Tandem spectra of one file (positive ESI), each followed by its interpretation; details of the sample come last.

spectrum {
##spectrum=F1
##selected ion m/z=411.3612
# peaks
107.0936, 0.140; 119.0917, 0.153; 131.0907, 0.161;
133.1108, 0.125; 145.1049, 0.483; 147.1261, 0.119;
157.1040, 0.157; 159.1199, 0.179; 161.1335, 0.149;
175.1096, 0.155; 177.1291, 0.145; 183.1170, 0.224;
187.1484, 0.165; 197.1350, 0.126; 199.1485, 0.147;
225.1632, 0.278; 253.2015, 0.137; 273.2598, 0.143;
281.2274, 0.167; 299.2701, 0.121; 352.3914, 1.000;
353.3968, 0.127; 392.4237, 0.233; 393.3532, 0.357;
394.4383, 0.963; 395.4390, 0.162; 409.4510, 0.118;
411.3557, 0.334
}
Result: Tentative composition C29H47O+. Much of the strong signal is not assigned to this ion. Observed at 8.7 min.

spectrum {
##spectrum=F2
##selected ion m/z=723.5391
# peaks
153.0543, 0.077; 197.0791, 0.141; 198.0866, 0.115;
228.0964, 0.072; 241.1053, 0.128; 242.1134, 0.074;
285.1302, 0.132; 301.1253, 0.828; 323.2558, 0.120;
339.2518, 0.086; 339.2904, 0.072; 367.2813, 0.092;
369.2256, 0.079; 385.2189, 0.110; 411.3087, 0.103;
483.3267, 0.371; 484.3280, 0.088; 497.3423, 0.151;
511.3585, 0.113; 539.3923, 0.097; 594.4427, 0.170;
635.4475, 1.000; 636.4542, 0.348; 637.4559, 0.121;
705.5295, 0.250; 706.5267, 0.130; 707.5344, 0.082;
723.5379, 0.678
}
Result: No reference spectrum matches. Formula candidates: C39H77N2NaO6P+ (score 0.48, explains 93%). Observed at 8.8 min.

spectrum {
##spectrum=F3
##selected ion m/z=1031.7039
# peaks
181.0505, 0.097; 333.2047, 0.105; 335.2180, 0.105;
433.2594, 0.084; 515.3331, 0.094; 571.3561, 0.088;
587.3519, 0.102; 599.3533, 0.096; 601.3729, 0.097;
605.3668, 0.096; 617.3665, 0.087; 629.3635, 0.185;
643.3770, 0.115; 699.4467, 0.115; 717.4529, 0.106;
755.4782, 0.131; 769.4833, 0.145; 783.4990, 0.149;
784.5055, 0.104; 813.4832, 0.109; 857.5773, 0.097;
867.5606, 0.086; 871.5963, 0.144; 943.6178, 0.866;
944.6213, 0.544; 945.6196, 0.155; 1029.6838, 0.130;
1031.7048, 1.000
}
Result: Tentatively mannosyl undecaprenyl phosphate, CC(C)=CCCC(C)=CCCC(C)=CCCC(C)=CCCC(C)=CCCC(C)=CCCC(C)=CCCC(C)=CCCC(C)=CCCC(C)=CCCC(C)=CCOP(=O)(O)OC1OC(CO)C(O)C(O)C1O or a related isomer (C61H101O9P, [M+Na]+). This ion alone may not settle the call. Observed at 8.8 min.
Peak formulas, by exact mass: 181.0505 = C9H9O4+ | 333.2047 = C18H30NaO4+ | 755.4782 = C46H69NaO5P+ | 857.5773 = C50H82O9P+ | 871.5963 = C53H85NaO6P+ | 943.6178 = C56H89NaO8P+ loss of C5H12O | 1031.7048 = precursor

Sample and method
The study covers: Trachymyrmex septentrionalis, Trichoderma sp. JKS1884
Acquired on: maXis
Run details: material: fungus garden; treatment: PBS control; extract: dichloromethane:methanol 2:1; time: day 4
Data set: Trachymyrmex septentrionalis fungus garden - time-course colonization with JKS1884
Tags: Fungal garden, Ants, Trachymyrmex septentrionalis, Fungus-growing ants, Trichoderma sp.
Accession: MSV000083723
